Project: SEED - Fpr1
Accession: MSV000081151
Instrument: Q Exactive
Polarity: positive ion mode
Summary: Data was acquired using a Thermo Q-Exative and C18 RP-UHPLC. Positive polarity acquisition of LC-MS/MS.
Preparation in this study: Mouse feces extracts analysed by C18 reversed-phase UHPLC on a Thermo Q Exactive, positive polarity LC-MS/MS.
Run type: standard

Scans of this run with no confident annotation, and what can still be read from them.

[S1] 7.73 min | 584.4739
ms2 = [(57.070, 17.7, "C4H9+"), (71.086, 17.8, "C5H11+"), (85.101, 6.2, "C6H13+"), (87.044, 5.2, "C4H7O2+"), (88.987, 3.3), (89.060, 100.0, "C4H9O2+"), (90.977, 14.9), (97.101, 3.6), (107.967, 3.7), (117.091, 4.7, "C6H13O2+"), (128.129, 3.0), (133.086, 47.3, "C6H13O3+"), (154.958, 3.1), (158.965, 4.5), (177.113, 13.5, "C8H17O4+"), (226.952, 5.0), (383.858, 3.4), (405.242, 4.0), (507.872, 4.2)]
Interpretation: Tentatively CCCCCCCCCCCCCCOCCOCCOCCOCCOCCOCCOCCOCCO or a related isomer (C30H62O9, [M+NH4]+). Likely class: Organooxygen compounds.
Structure candidates for C30H62O9 [M+NH4]+, most likely first: CCCCCCCCCCCCCCOCCOCCOCCOCCOCCOCCOCCOCCO: 59%; not listed: 41%

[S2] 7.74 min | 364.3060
ms2 = [(57.070, 26.3, "C4H9+"), (71.086, 19.9, "C5H11+"), (73.029, 100.0, "C3H5O2+"), (76.977, 1.8), (80.948, 12.6), (82.945, 8.0), (85.101, 12.2, "C6H13+"), (89.060, 60.7), (90.977, 20.1), (107.070, 2.6), (107.967, 3.1), (133.086, 17.0), (149.023, 3.8), (151.097, 55.3, "C6H15O4+"), (152.099, 1.9), (158.964, 3.7), (161.081, 3.7), (179.092, 7.7, "C7H15O5+"), (284.802, 1.9), (292.002, 2.0), (319.284, 10.8, "C18H39O4+ (CH3NO lost)")]
Interpretation: Tentatively 2-[2-(2-dodecoxyethoxy)ethoxy]ethyl formate, CCCCCCCCCCCCOCCOCCOCCOC=O or a related isomer (C19H38O5, [M+NH4]+). A better scan would help confirm this.
Structure candidates for C19H38O5 [M+NH4]+, most likely first: 2-[2-(2-dodecoxyethoxy)ethoxy]ethyl formate, CCCCCCCCCCCCOCCOCCOCCOC=O: 67%; not listed: 33%

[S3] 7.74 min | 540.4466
ms2 = [(57.070, 22.6, "C4H9+"), (64.978, 16.0), (69.070, 2.2), (71.086, 21.4, "C5H11+"), (73.065, 7.2, "C4H9O+"), (80.948, 3.1), (83.086, 1.8), (85.101, 15.6, "C6H13+"), (87.044, 2.0), (89.060, 100.0), (90.977, 1.9), (97.101, 6.8, "C7H13+"), (117.091, 3.5), (133.086, 54.0), (153.101, 1.9), (177.112, 12.7), (196.235, 1.7), (200.953, 10.9), (221.137, 2.2), (285.278, 2.3), (327.201, 7.4, "C14H31O8+"), (328.992, 1.6), (402.262, 1.6), (447.350, 2.8), (448.342, 1.6), (523.418, 3.1)]
Interpretation: Tentatively CCCCCCCCCCCCCCOCCOCCOCCOCCOCCOCCOCCO or a related isomer (C28H58O8, [M+NH4]+).
Structure candidates for C28H58O8 [M+NH4]+, most likely first: CCCCCCCCCCCCCCOCCOCCOCCOCCOCCOCCOCCO: 62%; not listed: 38%
